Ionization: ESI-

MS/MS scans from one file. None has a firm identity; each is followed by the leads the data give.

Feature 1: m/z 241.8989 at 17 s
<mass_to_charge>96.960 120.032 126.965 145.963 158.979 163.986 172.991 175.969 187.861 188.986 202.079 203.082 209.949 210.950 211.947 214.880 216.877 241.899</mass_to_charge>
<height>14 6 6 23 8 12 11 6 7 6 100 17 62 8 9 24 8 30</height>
Likely inorganic or metal-containing ion. This scan alone may not settle the call. Estimated probability 0.78.

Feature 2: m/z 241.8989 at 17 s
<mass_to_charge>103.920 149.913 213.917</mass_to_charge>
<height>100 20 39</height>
Likely inorganic or metal-containing ion. Estimated probability 0.80.

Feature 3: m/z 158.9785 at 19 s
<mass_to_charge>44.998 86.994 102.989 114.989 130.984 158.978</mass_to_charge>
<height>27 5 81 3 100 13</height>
Probably not a sample metabolite as such: magnesium adduct ion, MgC3H3O6-. Estimated probability 0.86.

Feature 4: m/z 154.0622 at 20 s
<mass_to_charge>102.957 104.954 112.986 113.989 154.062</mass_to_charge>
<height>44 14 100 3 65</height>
Ion formula C6H8N3O2-; adduct and structure open. This scan alone may not settle the call. Much of the strong signal is not assigned to this ion.

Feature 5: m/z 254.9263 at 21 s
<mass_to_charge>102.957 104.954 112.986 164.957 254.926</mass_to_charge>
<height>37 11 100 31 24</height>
Likely inorganic or metal-containing ion. Estimated probability 0.80.

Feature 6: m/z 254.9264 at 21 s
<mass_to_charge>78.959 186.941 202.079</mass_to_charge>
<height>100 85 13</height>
Likely inorganic or metal-containing ion. This scan alone may not settle the call. Estimated probability 0.78.

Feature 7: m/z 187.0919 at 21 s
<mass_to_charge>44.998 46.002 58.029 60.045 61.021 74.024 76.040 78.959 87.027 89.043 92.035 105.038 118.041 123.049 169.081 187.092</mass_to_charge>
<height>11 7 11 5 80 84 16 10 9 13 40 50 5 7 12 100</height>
Precursor loses H2O to 169.081.

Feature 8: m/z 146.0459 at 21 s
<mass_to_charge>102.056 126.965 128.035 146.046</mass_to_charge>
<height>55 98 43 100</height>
<ion>"C4H8NO2- (CO2 lost)" "" "C5H6NO3- (H2O lost)" "precursor"</ion>
Ion formula C5H8NO4-; adduct and structure open. Estimated probability 0.99.

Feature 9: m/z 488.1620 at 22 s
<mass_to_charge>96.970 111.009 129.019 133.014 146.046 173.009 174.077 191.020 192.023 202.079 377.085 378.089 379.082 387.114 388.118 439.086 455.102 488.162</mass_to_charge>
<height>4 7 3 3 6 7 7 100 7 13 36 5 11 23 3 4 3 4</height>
Small ions: 174.077 C7H12NO4-, 173.009 C6H5O6-, 146.046 C5H8NO4-, 111.009 C5H3O3-.

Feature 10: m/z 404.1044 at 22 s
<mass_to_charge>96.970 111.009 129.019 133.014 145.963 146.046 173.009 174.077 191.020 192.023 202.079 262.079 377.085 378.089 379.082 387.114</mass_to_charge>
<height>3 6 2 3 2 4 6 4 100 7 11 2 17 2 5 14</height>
Small ions: 173.009 C6H5O6-, 111.009 C5H3O3-.

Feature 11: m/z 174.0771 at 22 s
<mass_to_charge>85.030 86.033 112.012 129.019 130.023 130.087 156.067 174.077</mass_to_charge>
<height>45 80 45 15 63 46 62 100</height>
C7H12NO4-; most likely C7H13NO4 as [M-H]-. No structure assigned.

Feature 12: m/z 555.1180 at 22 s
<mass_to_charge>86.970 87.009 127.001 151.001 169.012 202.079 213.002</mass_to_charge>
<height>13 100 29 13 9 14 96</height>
<ion>"NaO4-" "C3H3O3-" "C3H4NaO4-" "C5H4NaO4-" "C5H6NaO5-" "" "C6H6NaO7-"</ion>
C18H28NaO18-; most likely C18H30O18 as [M+Na-2H]-. No structure assigned. This ion alone may not settle the call. Estimated probability 0.90.

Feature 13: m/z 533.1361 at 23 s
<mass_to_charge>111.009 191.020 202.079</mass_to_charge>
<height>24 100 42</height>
<ion>"C5H3O3-" "C6H7O7-" ""</ion>
C18H29O18-; most likely C18H30O18 as [M-H]-. No structure assigned. This scan alone may not settle the call. Estimated probability 0.91.

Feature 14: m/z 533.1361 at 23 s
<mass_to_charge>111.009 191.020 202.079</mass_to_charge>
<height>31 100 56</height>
<ion>"C5H3O3-" "C6H7O7-" ""</ion>
C18H29O18-; most likely C18H30O18 as [M-H]-. No structure assigned. This scan alone may not settle the call. Estimated probability 0.91.

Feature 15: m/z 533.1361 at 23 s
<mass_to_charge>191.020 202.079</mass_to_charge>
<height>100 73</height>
<ion>"C6H7O7-" ""</ion>
C18H29O18-; most likely C18H30O18 as [M-H]-. No structure assigned. This scan alone may not settle the call. Estimated probability 0.91.

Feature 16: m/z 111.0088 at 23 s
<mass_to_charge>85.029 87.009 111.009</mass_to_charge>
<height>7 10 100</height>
Ion formula C5H3O3-; adduct and structure open.

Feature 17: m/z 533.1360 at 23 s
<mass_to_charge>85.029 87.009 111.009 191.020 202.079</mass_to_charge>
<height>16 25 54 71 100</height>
<ion>"C4H5O2-" "C3H3O3-" "C5H3O3-" "C6H7O7-" ""</ion>
C18H29O18-; most likely C18H30O18 as [M-H]-. No structure assigned. This scan alone may not settle the call. Estimated probability 0.91.

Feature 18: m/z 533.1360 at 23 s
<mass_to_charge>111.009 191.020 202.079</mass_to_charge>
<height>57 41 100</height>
<ion>"C5H3O3-" "C6H7O7-" ""</ion>
C18H29O18-; most likely C18H30O18 as [M-H]-. No structure assigned. This scan alone may not settle the call. Estimated probability 0.91.

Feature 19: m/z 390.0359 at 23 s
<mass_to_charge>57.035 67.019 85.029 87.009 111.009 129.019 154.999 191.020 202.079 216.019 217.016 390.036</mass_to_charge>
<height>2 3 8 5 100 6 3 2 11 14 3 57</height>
Small ions: 129.019 C5H5O4-, 111.009 C5H3O3-, 85.029 C4H5O2-. Tentative formulas, best first: C16H12ClF3NO5- 0.28.

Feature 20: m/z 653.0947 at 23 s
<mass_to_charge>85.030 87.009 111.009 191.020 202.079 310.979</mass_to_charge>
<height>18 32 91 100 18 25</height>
Small ions: 111.009 C5H3O3-, 87.009 C3H3O3-, 85.030 C4H5O2-. Tentative formulas, best first: C22H25N2O21- 0.08.

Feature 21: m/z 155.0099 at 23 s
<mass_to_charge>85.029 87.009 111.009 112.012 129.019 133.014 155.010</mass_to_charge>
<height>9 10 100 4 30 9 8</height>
C5H3N2O4-; most likely C5H4N2O4 as [M-H]-. No structure assigned.

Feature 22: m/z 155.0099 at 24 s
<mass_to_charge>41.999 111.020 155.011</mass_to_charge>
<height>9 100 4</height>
<ion>"CNO- (C4H3NO3 lost)" "C4H3N2O2- (CO2 lost)" "precursor"</ion>
C5H3N2O4-; most likely C5H4N2O4 as [M-H]-. No structure assigned. Estimated probability 0.99.
Possible structures for C5H4N2O4 [M-H]- (probability): Orotic acid, O=C(O)c1cc(O)nc(O)n1 (36%) | none of these (64%)

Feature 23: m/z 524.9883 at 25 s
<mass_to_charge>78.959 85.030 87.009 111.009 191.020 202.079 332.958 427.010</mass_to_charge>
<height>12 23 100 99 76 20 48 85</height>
Precursor loses H3PO4 to 427.010. Small ions: 111.009 C5H3O3-, 87.009 C3H3O3-, 85.030 C4H5O2-.

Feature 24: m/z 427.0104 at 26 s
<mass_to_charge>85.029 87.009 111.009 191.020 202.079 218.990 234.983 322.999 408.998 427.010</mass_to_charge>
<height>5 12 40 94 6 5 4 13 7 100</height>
Small ions: 111.009 C5H3O3-, 87.009 C3H3O3-, 85.029 C4H5O2-.

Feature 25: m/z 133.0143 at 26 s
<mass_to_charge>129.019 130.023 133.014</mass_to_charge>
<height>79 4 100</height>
Ion formula C4H5O5-; adduct and structure open. This scan alone may not settle the call.
